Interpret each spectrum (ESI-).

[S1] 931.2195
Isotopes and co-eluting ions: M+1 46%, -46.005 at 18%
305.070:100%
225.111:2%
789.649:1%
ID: Tentative composition C40H44NaO24-. This ion alone may not settle the call. RT 210 s. CE 30.

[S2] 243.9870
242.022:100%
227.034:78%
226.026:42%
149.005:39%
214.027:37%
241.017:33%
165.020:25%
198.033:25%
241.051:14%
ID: Reads as multiply charged ion. This ion alone may not settle the call. (p = 0.90). RT 240 s. CE 30.

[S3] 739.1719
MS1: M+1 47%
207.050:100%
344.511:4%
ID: Tentative composition C32H35O20-. This ion alone may not settle the call. (p = 0.73). RT 137 s. CE 30.
Assigned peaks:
- 207.050 = C7H11O7-

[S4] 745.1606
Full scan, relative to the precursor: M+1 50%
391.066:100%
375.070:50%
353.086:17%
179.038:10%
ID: Tentative composition C32H34NaO19-. This ion alone may not settle the call. (p = 0.78). RT 138 s. CE 30.

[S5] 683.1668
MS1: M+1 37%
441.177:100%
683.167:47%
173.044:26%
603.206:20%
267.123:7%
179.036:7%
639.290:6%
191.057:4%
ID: Candidate ion formulas, none certain: C30H37O14P2- (92% of fragment height). The first would be C30H38O14P2 as [M-H]-. Under C30H37O14P2-: main product ions: 267.123 C14H19O5-, 191.057 C7H11O6-, 179.036 C9H7O4-, 173.044 C7H9O5-. RT 244 s. CE 30.

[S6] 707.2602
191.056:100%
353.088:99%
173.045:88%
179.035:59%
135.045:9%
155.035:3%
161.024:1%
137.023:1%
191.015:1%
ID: Candidate ion formulas, none certain: C34H43O16- (97% of fragment height). The spectrum may be mixed. RT 193 s. CE 30.

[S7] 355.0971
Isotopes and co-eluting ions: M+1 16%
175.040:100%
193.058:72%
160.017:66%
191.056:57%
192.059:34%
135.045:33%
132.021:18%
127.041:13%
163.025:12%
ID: [M-H]- of C16H18O9; best candidate, uncertain: Chlorogenic Acid, O=C(C=Cc1ccc(O)c(O)c1)OC1CC(O)(C(=O)O)CC(O)C1O. What was isolated is the M+2 isotope of that ion. (p = 0.58). RT 207 s. CE 30.

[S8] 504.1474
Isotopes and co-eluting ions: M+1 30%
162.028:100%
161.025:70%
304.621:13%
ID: Tentative composition C21H27O14-. What was isolated is the M+1 isotope of that ion. RT 74 s. CE 30.

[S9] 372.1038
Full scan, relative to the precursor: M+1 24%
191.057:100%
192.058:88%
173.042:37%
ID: Ion C16H19O10-, likely [M-H]- of C16H20O10; structure open. What was isolated is the M+1 isotope of that ion. (p = 0.78). RT 56 s. CE 30.

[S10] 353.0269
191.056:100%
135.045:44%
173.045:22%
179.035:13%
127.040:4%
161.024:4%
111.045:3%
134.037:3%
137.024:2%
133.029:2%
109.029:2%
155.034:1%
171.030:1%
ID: Candidate ion formulas, none certain: C11H14O11P- (100% of fragment height). The spectrum may be mixed. RT 191 s. CE 30.

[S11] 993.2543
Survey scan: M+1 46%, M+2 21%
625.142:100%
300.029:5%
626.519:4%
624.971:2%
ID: [M-H]- of C44H50O26; a weak lead is COc1cc(C=CC(=O)OCC2OC(Oc3cc(-c4oc5cc(O)cc(O)c5c(=O)c4OC4OC(CO)C(O)C(O)C4O)ccc3OC3OC(CO)C(O)C(O)C3O)C(O)C(O)C2O)cc(OC)c1O or something close to it. (p = 0.51). RT 222 s. CE 30.
Assigned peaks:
- 625.142 = C27H29O17-
Chance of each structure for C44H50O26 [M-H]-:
- COc1cc(C=CC(=O)OCC2OC(Oc3cc(-c4oc5cc(O)cc(O)c5c(=O)c4OC4OC(CO)C(O)C(O)C4O)ccc3OC3OC(CO)C(O)C(O)C3O)C(O)C(O)C2O)cc(OC)c1O: 0.14
- COc1cc(C=CC(=O)OCC2OC(OC3C(OC4C(Oc5c(-c6ccc(O)c(O)c6)oc6cc(O)cc(O)c6c5=O)OC(CO)C(O)C4O)OC(CO)C(O)C3O)C(O)C(O)C2O)cc(OC)c1O: 0.06
- not listed: 0.80

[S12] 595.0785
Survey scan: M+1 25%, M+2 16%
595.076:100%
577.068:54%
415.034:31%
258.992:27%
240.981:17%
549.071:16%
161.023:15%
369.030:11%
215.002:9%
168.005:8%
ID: The ion is C25H23O15S-. (p = 0.98). RT 222 s. CE 30.
Assigned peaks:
- 215.002 = C8H7O5S-
- 240.981 = C9H5O6S-
- 258.992 = C9H7O7S-
- 415.034 = C16H15O11S- (loss of C9H8O4)
- 549.071 = C24H21O13S- (loss of CH2O2)
- 595.076 = C25H23O15S- (precursor)

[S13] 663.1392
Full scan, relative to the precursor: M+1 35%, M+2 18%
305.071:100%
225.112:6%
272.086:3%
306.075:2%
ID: Tentative composition C33H27O15-. This ion alone may not settle the call. RT 211 s. CE 30.

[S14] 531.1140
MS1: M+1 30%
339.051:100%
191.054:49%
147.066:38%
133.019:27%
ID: Tentative composition C25H23O13-. (p = 0.52). RT 168 s. CE 30.
Assigned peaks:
- 147.066 = C6H11O4-
- 339.051 = C18H11O7- (loss of C7H12O6)

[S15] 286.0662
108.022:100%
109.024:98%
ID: Ion C12H13O8-, likely [M-H]- of C12H14O8; structure open. What was isolated is the M+1 isotope of that ion. (p = 0.77). RT 102 s. CE 30.

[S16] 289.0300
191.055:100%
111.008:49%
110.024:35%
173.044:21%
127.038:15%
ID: By mass alone: 111.008 C5H3O3-, 110.024 C5H4NO2-. RT 44 s. CE 30.

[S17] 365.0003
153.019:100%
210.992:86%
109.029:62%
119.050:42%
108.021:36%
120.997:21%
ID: Candidate ion formulas, none certain: C15H11O7P2- (100% of fragment height). The spectrum may be mixed. RT 99 s. CE 30.

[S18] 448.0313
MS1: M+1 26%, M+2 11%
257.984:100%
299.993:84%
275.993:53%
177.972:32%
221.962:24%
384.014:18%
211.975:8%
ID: Precursor loses CH2O2 + H2O to 384.014. Candidate ion formulas, none certain: C14H14N3O12S- (100% of fragment height). RT 57 s. CE 30.

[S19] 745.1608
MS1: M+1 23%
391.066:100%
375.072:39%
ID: Tentative composition C32H34NaO19-. This ion alone may not settle the call. (p = 0.78). RT 127 s. CE 30.
Assigned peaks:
- 375.072 = C18H15O9-

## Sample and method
Organism or sample type: Ipomoea batatas
MS platform: Shimadzu LCMS-9030
Extract: 80% methanol
Strain: Atacama
Method: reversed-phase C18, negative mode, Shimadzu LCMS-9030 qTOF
Material: leaves
This injection: number: 1
Project: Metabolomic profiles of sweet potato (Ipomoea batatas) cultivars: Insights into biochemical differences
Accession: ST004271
